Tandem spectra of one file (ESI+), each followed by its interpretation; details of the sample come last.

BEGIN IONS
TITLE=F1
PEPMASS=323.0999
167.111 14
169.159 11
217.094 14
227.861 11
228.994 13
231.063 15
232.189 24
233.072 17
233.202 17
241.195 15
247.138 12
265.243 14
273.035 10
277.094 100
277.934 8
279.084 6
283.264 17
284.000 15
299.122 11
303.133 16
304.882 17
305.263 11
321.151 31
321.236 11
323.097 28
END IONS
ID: Precursor loses CH2O2 to 277.094. No formula scored well. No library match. Retention 1.8 min.

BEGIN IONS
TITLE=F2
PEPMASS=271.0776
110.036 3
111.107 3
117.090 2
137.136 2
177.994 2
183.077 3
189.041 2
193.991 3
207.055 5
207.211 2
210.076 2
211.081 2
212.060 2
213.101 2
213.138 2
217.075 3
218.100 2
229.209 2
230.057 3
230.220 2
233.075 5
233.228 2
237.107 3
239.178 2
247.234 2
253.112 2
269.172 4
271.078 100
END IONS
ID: No formula scored well. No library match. Retention 2.8 min.

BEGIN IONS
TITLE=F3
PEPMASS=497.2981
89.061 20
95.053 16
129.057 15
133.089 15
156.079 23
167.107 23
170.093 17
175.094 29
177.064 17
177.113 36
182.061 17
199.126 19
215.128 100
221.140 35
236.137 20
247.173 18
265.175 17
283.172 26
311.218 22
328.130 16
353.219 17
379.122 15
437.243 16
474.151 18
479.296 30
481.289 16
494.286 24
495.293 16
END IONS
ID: Tentative composition C23H45O11+. A better scan would help confirm this. Some main peaks are unassigned, so the spectrum may be mixed. Retention 3.8 min.

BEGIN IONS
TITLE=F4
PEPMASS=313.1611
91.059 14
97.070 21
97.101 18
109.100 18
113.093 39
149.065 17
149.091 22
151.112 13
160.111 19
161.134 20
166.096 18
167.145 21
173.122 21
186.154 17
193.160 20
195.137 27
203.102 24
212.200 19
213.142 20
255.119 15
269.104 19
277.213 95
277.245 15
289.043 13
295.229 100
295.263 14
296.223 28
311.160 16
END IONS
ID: By mass alone: 149.091 C5H13N2O3+, 97.101 C7H13+. No formula scored well. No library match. Retention 4.2 min.

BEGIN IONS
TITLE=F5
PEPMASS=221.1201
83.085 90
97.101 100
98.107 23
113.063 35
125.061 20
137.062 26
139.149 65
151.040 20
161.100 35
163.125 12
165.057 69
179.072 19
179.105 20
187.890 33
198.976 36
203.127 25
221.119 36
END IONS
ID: Precursor loses C4H8 to 165.057, C2H4O2 to 161.100. Ranked ion formulas (unconfirmed): C10H21O3S+ (score 0.62, explains 54%). Top candidate: [M+H]+ of C10H20O3S. Assuming C10H21O3S+: main product ions: 179.072 C7H15O3S+, 165.057 C6H13O3S+, 161.100 C8H17OS+, 139.149 C10H19+, 137.062 C5H13O2S+, 97.101 C7H13+, 83.085 C6H11+. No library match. Retention 4.8 min.

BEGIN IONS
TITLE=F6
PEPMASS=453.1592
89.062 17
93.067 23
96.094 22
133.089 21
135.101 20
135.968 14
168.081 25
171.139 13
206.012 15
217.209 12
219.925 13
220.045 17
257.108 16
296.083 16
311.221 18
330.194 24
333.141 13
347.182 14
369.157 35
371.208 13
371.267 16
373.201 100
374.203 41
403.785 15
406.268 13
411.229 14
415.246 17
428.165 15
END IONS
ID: Precursor loses SO3 to 373.201. By mass alone: 135.101 C6H15O3+. No formula scored well. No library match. Retention 5.7 min.

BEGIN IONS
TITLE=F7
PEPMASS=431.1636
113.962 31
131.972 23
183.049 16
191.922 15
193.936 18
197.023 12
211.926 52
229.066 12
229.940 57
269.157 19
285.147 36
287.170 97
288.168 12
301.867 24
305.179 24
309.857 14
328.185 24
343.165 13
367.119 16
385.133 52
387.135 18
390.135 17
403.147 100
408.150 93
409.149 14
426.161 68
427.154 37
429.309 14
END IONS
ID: No formula scored well. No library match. Retention 5.8 min.

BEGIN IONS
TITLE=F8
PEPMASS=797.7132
227.128 5
227.192 5
239.226 8
253.175 4 C10H25N2O5+
296.292 100
297.281 10
313.182 5
353.132 5
385.285 10
387.214 4
399.345 14
400.358 9 C27H46NO+
428.290 5
435.214 5
487.221 9
654.357 4
663.407 4
795.533 6
797.707 16 precursor
END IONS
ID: Tentative composition C46H93N4O6+. This ion alone may not settle the call. Retention 5.9 min.

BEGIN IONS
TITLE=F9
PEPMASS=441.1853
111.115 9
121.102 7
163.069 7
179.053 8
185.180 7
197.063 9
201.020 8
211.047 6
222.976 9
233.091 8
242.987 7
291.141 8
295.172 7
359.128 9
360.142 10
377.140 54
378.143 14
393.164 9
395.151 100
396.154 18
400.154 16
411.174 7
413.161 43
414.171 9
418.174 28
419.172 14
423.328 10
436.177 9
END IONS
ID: By mass alone: 121.102 C9H13+, 111.115 C8H15+. No formula scored well. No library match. Retention 6.0 min.

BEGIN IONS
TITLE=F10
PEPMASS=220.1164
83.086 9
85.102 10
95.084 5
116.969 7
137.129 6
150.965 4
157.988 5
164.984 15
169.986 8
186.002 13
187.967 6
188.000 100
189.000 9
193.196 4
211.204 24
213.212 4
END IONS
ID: By mass alone: 83.086 C6H11+. No formula scored well. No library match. Retention 6.5 min.

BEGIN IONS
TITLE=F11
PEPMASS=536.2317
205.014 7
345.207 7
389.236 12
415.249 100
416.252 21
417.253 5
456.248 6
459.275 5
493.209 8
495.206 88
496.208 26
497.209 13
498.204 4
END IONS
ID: Ranked ion formulas (unconfirmed): C27H38NO8S+ (score 0.12, explains 91%). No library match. Retention 7.2 min.

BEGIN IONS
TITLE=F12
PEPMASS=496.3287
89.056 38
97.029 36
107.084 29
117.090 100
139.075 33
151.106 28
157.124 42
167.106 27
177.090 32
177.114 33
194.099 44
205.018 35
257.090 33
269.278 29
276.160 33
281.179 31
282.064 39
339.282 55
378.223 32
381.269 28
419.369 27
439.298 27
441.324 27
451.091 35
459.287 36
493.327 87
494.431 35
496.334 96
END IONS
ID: By mass alone: 151.106 C5H15N2O3+, 97.029 C5H5O2+. No formula scored well. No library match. Retention 7.8 min.

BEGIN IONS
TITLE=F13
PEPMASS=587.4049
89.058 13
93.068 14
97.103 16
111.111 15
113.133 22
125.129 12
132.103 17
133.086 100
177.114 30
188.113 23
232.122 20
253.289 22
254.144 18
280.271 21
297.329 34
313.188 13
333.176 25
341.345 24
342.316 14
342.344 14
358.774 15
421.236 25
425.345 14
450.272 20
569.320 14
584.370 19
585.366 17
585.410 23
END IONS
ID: By mass alone: 132.103 C6H14NO2+, 113.133 C8H17+. No formula scored well. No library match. Retention 8.3 min.

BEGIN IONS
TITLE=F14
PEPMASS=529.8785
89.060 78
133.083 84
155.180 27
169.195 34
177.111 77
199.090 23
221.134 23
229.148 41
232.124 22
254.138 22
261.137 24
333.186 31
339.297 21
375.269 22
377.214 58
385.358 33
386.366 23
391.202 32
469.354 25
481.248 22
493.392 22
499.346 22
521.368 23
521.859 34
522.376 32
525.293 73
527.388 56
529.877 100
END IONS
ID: By mass alone: 169.195 C12H25+, 155.180 C11H23+, 89.060 C4H9O2+. Possible markers: 89.060 (polyethylene glycol unit). No formula scored well. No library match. Retention 8.4 min.

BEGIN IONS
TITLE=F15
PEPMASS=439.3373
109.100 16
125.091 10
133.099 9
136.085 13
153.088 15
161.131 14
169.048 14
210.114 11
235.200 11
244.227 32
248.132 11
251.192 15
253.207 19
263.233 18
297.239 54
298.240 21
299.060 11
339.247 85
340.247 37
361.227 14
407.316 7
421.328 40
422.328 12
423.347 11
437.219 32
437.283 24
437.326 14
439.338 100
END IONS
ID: Precursor loses H2O to 421.328. No formula scored well. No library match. Retention 8.6 min.

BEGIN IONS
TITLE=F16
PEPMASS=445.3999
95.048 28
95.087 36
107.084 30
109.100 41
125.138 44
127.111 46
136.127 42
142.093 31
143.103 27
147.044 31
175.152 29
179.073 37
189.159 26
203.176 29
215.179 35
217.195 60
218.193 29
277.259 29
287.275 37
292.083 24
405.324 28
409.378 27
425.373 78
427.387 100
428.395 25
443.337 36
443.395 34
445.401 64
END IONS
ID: Tentative composition C30H53O2+. This ion alone may not settle the call. Some main peaks are unassigned, so the spectrum may be mixed. Retention 8.8 min.

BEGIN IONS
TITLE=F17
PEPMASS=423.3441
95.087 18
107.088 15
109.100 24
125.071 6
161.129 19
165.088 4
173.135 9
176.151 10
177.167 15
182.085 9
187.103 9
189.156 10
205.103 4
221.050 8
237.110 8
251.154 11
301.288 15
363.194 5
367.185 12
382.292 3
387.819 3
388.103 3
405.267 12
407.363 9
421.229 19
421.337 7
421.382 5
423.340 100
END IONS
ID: Tentative composition C24H48NaO4+. Retention 9.0 min.

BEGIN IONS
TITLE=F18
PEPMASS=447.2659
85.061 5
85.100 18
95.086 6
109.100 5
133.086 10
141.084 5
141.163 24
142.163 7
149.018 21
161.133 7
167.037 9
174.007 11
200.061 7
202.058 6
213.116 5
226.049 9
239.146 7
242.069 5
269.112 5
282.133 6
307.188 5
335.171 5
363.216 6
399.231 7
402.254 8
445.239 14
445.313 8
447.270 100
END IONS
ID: By mass alone: 161.133 C12H17+, 141.163 C10H21+, 95.086 C7H11+. No formula scored well. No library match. Retention 9.1 min.

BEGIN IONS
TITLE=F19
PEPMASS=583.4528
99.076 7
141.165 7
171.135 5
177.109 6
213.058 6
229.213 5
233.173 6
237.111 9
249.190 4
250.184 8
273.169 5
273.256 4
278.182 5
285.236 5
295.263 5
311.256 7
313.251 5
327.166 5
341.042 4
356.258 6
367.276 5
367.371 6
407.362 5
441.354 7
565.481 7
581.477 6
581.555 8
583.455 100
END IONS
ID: By mass alone: 141.165 C10H21+. No formula scored well. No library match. Retention 9.2 min.

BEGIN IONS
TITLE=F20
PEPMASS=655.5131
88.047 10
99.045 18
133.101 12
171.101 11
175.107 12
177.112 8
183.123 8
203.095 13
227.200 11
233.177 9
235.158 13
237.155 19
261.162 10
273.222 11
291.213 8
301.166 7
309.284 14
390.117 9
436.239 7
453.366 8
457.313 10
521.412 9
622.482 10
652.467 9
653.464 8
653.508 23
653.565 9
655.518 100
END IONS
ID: By mass alone: 133.101 C10H13+, 99.045 C5H7O2+. No formula scored well. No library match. Retention 9.6 min.

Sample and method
Sample origin: Homo sapiens
Instrument: maXis
Preparation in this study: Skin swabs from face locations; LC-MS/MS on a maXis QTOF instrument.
Sample: time: day 14, 88 hours after use; treatment: Colgate facial cleanser; material: facial skin swab
Data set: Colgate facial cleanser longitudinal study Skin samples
